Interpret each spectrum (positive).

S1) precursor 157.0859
69.0700	100	C5H9+ loss of C3H4O3
97.0649	79	C6H9O+ loss of C2H4O2
139.1118	74
139.0391	67
139.0754	62	C8H11O2+ loss of H2O
111.0805	59	C7H11O+ loss of CH2O2
93.0700	57	C7H9+ loss of CH2O2 + H2O
97.1012	48
121.1012	45
101.0598	34	C5H9O2+ loss of C3H4O
111.1168	34
157.0857	29	precursor
95.0856	28	C7H11+ loss of CH2O3
83.0855	27	C6H11+ loss of C2H2O3
81.0699	27	C6H9+ loss of C2H4O3
55.0545	25	C4H7+
111.0441	21	C6H7O2+ loss of C2H6O
79.0543	17	C6H7+ loss of C2H6O3
83.0492	15	C5H7O+ loss of C3H6O2
67.0544	10	C5H7+ loss of C3H6O3
129.0910	10	C7H13O2+ loss of CO
125.0598	9	C7H9O2+ loss of CH4O
121.0648	8	C8H9O+ loss of 2 H2O
71.0492	8	C4H7O+ loss of C4H6O2
57.0702	8	C4H9+
125.0233	7
97.0285	6	C5H5O2+ loss of C3H8O
99.0804	6	C6H11O+ loss of C2H2O2
57.0337	6	C3H5O+
129.0547	6	C6H9O3+ loss of C2H4
55.0182	5	C3H3O+
95.0492	5	C6H7O+ loss of C2H6O2
85.0648	5	C5H9O+ loss of C3H4O2
115.0755	5	C6H11O2+ loss of C2H2O
83.0127	5	C4H3O2+ loss of C4H10O
69.0337	4	C4H5O+ loss of C4H8O2
Best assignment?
Ion C8H13O3+, likely [M+H]+ of C8H12O3; structure open. (p = 0.75). Retention time: 9.5 min.

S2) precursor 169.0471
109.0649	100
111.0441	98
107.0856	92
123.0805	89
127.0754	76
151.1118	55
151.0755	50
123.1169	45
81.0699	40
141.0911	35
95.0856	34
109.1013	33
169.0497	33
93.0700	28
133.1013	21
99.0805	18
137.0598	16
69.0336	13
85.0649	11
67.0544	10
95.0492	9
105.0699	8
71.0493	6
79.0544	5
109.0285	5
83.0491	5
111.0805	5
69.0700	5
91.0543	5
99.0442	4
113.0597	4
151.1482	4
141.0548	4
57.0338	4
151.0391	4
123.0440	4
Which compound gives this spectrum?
Ion formula probably C6H10NaO4+. Some main peaks are unassigned, so the spectrum may be mixed. Retention time: 9.5 min.

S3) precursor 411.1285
393.1198	100
411.1344	85
347.1104	82
375.1084	69	C19H19O8+ loss of 2 H2O
393.1628	66
269.1151	63
301.1068	57	C17H17O5+
333.0973	55	C17H17O7+ loss of C2H6O3
259.0966	52	C15H15O4+
319.1175	51	C17H19O6+ loss of C2H4O4
379.1491	51
329.1022	47	C18H17O6+ loss of CH6O4
287.0909	46	C16H15O5+
375.1440	45
361.1022	42
365.1264	41
215.1069	40	C14H15O2+
315.0865	39	C17H15O6+ loss of C2H8O4
329.1386	38
241.0860	37	C15H13O3+
227.1069	37	C15H15O2+
287.1272	37	C17H19O4+
243.1017	36	C15H15O3+
357.0971	35	C19H17O7+ loss of 3 H2O
393.0794	34
273.1119	30	C16H17O4+
255.1010	29	C16H15O3+
213.0909	29	C14H13O2+
305.1006	29
201.0911	29	C13H13O2+
175.0753	27	C11H11O2+
379.1122	27
285.1120	27	C17H17O4+
357.1320	26
155.0703	26	C8H11O3+
347.1485	26
What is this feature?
Ion C19H23O10+, likely [M+H]+ of C19H22O10; structure open. (p = 0.89). Retention time: 9.6 min.

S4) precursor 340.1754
340.1746	100	precursor
322.1273	23
88.0394	23	C3H6NO2+
308.1117	16
203.1067	16	C13H15O2+
322.0929	13
290.1026	10
175.1120	9	C12H15O+
262.1073	9	C14H16NO4+ loss of C3H10O2
322.1628	9
294.0963	8
294.1322	8
280.1536	7	C15H22NO4+ loss of C2H4O2
276.1229	7	C15H18NO4+ loss of C2H8O2
304.1181	6
234.1120	6	C13H16NO3+
280.1174	6	C14H18NO5+ loss of C3H8O
323.1232	6
179.1065	6	C11H15O2+
248.0909	6
140.0704	5	C7H10NO2+
220.0961	5	C12H14NO3+
235.1323	5	C14H19O3+
220.1328	5	C13H18NO2+
266.1383	5	C14H20NO4+ loss of C3H6O2
308.0757	5
322.1998	4
294.1690	4
277.1068	4	C15H17O5+ loss of C2H9NO
206.0806	4	C11H12NO3+
202.1219	4	C13H16NO+
305.1370	4
236.0915	4	C12H14NO4+
290.1381	4	C16H20NO4+ loss of CH6O2
276.0858	4
280.0815	4
Which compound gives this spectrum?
Ion C17H26NO6+, likely [M+H]+ of C17H25NO6; structure open. This scan alone may not settle the call. (p = 0.78). Retention time: 9.5 min.

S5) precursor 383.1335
365.1264	100
319.1161	98
347.1112	75
351.1184	63
333.1078	58
259.0964	57	C15H15O4+
337.1253	56
273.1120	54	C16H17O4+
337.0921	52	C16H17O8+ loss of C2H6O
305.1022	50	C16H17O6+ loss of C2H6O3
213.0910	49	C14H13O2+
211.0947	48
301.1063	48	C17H17O5+ loss of CH6O4
231.1015	41	C14H15O3+
365.0852	41
287.0912	39	C16H15O5+ loss of C2H8O4
245.0810	39	C14H13O4+
319.0803	36
323.1248	36
201.0912	34	C13H13O2+
189.0915	33	C12H13O2+
347.1502	32
291.1227	32	C16H19O5+ loss of C2H4O4
277.1069	32	C15H17O5+
241.0861	30	C15H13O3+
329.1025	30	C18H17O6+ loss of 3 H2O
366.1194	29
275.1276	29	C16H19O4+
227.1069	29	C15H15O2+
291.0855	28
217.0864	27	C13H13O3+
229.0860	27	C14H13O3+
199.0754	27	C13H11O2+
215.1067	26	C14H15O2+
366.1552	25
231.0656	25	C13H11O4+
Which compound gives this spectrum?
Ion C18H23O9+, likely [M+H]+ of C18H22O9; structure open. (p = 0.93). Retention time: 9.5 min.

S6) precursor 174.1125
142.0864	100	C7H12NO2+ loss of CH4O
124.0475	81
128.0787	72
143.0704	46	C7H11O3+ loss of CH5N
114.0631	40
129.0910	37	C7H13O2+ loss of CH3NO
125.0598	35	C7H9O2+ loss of CH7NO
86.0682	34
114.0914	34	C6H12NO+ loss of C2H4O2
96.0525	24
160.0686	23
111.0805	22	C7H11O+ loss of CH5NO2
157.0860	21	C8H13O3+ loss of NH3
156.0738	21
85.0648	20	C5H9O+ loss of C3H7NO2
69.0700	19	C5H9+
142.0580	19
113.0596	14	C6H9O2+ loss of C2H7NO
97.0648	14	C6H9O+ loss of C2H7NO2
123.0442	13
127.0754	12	C7H11O2+ loss of CH5NO
139.0390	11
95.0491	9	C6H7O+ loss of C2H9NO2
68.0577	8
71.0492	7	C4H7O+
124.0756	7	C7H10NO+ loss of CH6O2
104.0706	7	C4H10NO2+ loss of C4H6O
80.0576	7
67.0544	6	C5H7+
139.1116	6
96.0808	6	C6H10N+ loss of C2H6O3
72.0525	6
139.0754	5	C8H11O2+ loss of H2O + NH3
174.1118	5	precursor
146.0603	5
79.0542	5	C6H7+ loss of C2H9NO3
Annotation?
Ion formula probably C8H16NO3+. (p = 0.82). Retention time: 9.5 min.

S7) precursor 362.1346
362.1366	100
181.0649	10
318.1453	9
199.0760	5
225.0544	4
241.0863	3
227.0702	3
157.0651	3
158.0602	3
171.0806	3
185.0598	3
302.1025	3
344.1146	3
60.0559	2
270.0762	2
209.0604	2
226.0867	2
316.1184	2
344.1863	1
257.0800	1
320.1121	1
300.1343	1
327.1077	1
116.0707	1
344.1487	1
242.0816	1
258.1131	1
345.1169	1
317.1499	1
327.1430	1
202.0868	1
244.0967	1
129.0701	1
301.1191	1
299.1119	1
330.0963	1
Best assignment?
Ranked ion formulas (unconfirmed): C17H20N3O6+ 0.80. Top candidate: [M+H]+ of C17H19N3O6. If C17H20N3O6+: peaks explained: 318.1453 C16H20N3O4+, 302.1025 C16H16NO5+, 301.1191 C16H17N2O4+, 300.1343 C16H18N3O3+, 270.0762 C15H12NO4+, 258.1131 C15H16NO3+, 244.0967 C14H14NO3+, 242.0816 C14H12NO3+, 241.0863 C15H13O3+, 227.0702 C14H11O3+, 226.0867 C14H12NO2+, 225.0544 C14H9O3+, 209.0604 C14H9O2+, 202.0868 C12H12NO2+, 199.0760 C13H11O2+, 185.0598 C12H9O2+, 181.0649 C13H9O+, 171.0806 C12H11O+, 158.0602 C10H8NO+, 157.0651 C11H9O+, 129.0701 C10H9+, 116.0707 C5H10NO2+. Mass differences fit CO2 to 318.1453. Retention time: 9.5 min.

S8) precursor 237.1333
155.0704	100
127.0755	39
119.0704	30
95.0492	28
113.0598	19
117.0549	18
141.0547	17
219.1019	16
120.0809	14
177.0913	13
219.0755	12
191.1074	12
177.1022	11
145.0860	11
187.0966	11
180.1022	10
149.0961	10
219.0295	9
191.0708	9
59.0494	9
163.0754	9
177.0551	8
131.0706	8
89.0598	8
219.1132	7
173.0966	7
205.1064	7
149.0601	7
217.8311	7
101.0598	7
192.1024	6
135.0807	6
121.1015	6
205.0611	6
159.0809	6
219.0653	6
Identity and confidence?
Ranked ion formulas (unconfirmed): C10H21O6+ 0.29. Small ions: 145.0860 C7H13O3+, 131.0706 C6H11O3+, 120.0809 C8H10N+, 119.0704 C5H11O3+, 117.0549 C5H9O3+, 101.0598 C5H9O2+, 89.0598 C4H9O2+, 59.0494 C3H7O+. Retention time: 9.6 min.

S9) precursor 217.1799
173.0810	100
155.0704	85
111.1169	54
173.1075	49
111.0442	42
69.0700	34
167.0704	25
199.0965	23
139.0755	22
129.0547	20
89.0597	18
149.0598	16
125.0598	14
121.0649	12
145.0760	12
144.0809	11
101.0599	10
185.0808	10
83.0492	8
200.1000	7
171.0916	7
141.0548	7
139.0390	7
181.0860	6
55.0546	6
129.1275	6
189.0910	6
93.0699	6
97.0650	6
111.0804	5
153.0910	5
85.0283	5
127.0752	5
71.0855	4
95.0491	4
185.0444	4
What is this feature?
Ion C12H25O3+, likely [M+H]+ of C12H24O3; structure open. Some main peaks are unassigned, so the spectrum may be mixed. Retention time: 9.6 min.

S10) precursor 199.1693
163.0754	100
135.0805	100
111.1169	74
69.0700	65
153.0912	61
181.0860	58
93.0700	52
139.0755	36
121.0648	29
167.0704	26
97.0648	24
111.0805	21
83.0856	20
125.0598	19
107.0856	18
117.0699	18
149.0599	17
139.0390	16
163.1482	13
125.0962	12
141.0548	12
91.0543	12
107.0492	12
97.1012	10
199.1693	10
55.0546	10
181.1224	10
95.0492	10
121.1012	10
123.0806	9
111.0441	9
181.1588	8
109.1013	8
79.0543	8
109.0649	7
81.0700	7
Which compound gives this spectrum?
Ion C12H23O2+, likely [M+H]+ of C12H22O2; structure open. Some main peaks are unassigned, so the spectrum may be mixed. Retention time: 9.6 min.

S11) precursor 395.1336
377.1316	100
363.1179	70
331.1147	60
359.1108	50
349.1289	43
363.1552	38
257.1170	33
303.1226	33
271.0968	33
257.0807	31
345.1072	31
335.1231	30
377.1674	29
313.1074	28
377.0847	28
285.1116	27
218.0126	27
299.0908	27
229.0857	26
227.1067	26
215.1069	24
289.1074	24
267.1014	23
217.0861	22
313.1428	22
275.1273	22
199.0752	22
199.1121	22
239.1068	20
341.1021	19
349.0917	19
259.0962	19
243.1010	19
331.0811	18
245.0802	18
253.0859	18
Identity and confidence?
Mass differences fit CH2O2 to 349.1289, C2H6O to 349.0917, 3 H2O to 341.1021. Retention time: 9.5 min.

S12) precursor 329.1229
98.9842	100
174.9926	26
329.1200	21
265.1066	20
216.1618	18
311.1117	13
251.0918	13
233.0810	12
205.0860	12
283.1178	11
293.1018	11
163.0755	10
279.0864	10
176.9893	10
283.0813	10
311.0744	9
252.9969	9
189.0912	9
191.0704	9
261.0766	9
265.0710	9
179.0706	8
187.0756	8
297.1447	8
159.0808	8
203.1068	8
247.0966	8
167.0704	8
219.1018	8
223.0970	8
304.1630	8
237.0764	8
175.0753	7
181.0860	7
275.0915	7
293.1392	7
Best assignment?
Ion C15H21O8+, likely [M+H]+ of C15H20O8; structure open. Retention time: 9.5 min.

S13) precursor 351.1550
351.1552	100	precursor
319.1292	25	C16H19N2O5+ loss of CH4O
334.1113	19
333.1444	15	C17H21N2O5+ loss of H2O
287.1269	13
186.0762	12	C8H12NO4+
291.1360	11
228.0865	11	C10H14NO5+
333.1080	9
305.0990	9
316.1016	8
275.1399	8	C15H19N2O3+ loss of C2H4O3
116.0706	8	C5H10NO2+
168.0656	7	C8H10NO3+
315.1230	7
333.0956	7
259.0966	7	C15H15O4+ loss of C2H8N2O2
301.1185	6	C16H17N2O4+ loss of CH6O2
213.0910	6	C14H13O2+
245.0811	6	C14H13O4+
231.1016	6	C14H15O3+
305.1380	5
201.0909	5	C13H13O2+
319.0927	5
287.0917	5	C16H15O5+ loss of CH8N2O
241.1221	5	C16H17O2+
215.1069	5	C14H15O2+
210.0759	5	C10H12NO4+
291.0978	5	C14H15N2O5+ loss of C3H8O
245.1169	5	C15H17O3+
199.1119	5	C14H15O+
185.0962	5	C13H13O+
187.0753	5	C12H11O2+
246.1125	5	C14H16NO3+
266.0659	5	C12H12NO6+ loss of C5H11N
187.1118	4	C13H15O+
What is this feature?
Ion formula probably C17H23N2O6+. This scan alone may not settle the call. (p = 0.74). Retention time: 9.5 min.

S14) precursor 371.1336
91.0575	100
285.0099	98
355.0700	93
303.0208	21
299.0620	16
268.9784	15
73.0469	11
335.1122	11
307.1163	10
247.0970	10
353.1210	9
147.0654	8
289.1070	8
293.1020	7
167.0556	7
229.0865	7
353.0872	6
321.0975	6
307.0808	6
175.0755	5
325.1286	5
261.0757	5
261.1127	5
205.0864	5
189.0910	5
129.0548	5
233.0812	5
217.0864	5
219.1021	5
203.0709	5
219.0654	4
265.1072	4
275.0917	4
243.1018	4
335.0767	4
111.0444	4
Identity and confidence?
Likely siloxane background ion. (p = 0.95). Retention time: 9.5 min.

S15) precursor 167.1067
149.0234	100
167.1067	91	precursor
107.0855	28	C8H11+ loss of C2H4O2
121.1012	28	C9H13+ loss of CH2O2
149.0962	21	C10H13O+ loss of H2O
139.0755	20	C8H11O2+ loss of C2H4
93.0700	16	C7H9+ loss of C3H6O2
149.0599	13
121.0649	13	C8H9O+ loss of C2H6O
125.0598	13	C7H9O2+ loss of C3H6
149.1326	13
109.0648	11	C7H9O+ loss of C3H6O
107.0492	10	C7H7O+ loss of C3H8O
139.0182	10
125.0962	9	C8H13O+ loss of C2H2O
139.1118	9	C9H15O+ loss of CO
105.0335	8	C7H5O+ loss of C3H10O
111.0206	8
97.0285	8	C5H5O2+ loss of C5H10
123.0804	8	C8H11O+ loss of C2H4O
79.0542	8	C6H7+ loss of C4H8O2
81.0699	7	C6H9+ loss of C4H6O2
111.0441	7	C6H7O2+ loss of C4H8
97.0649	7	C6H9O+ loss of C4H6O
123.1168	6	C9H15+ loss of CO2
95.0856	6	C7H11+ loss of C3H4O2
139.0389	6
111.0805	6	C7H11O+ loss of C3H4O
149.0450	5
131.0854	5	C10H11+ loss of 2 H2O
95.0493	5	C6H7O+ loss of C4H8O
135.0442	4
149.1068	4
109.1012	4	C8H13+ loss of C2H2O2
83.0491	4	C5H7O+ loss of C5H8O
125.0708	4
Which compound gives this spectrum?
Ion C10H15O2+, likely [M+H]+ of C10H14O2; structure open. (p = 0.77). Retention time: 9.5 min.

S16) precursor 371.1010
91.0575	100	C4H11S+
285.0099	88
355.0702	80	C14H15F3N2NaO2S+ loss of CH4
303.0205	26
299.0617	15
335.1123	12
73.0469	12
268.9785	11
353.1212	10
307.1163	9
289.1067	9	C14H19F2O2S+ loss of CFN2Na
167.0556	8
293.1010	7
354.1190	7
321.0972	7
325.1287	7
129.0546	6
147.0653	6
275.0914	6	C13H17F2O2S+ loss of C2H2FN2Na
201.0912	6
307.0814	6
261.1125	5	C13H19F2OS+
247.0967	5
353.0858	5
243.1021	5
261.0758	5	C12H15F2O2S+
203.0705	5
205.0860	5	C10H15F2S+
336.1084	5
265.1072	5	C12H19F2O2S+
317.1015	5
303.0870	4
189.0912	4	C12H13O2+
219.1020	4	C11H17F2S+
335.0759	4
161.0960	4	C11H13O+
Which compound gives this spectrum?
Tentatively COC(=O)CCN1CCN(c2cccc(SC(F)(F)F)c2)CC1 or a related isomer (C15H19F3N2O2S, [M+Na]+). (p = 0.55). Retention time: 9.5 min.

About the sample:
Listed for the study as a whole: Synechococcus, environmental samples
Acquired on: Q Exactive HF
Preparation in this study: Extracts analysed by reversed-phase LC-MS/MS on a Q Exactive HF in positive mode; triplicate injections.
Method: positive mode LC-MS/MS, Q Exactive HF
Dataset: DOM Interlab-LCMS 2021 - Lab24
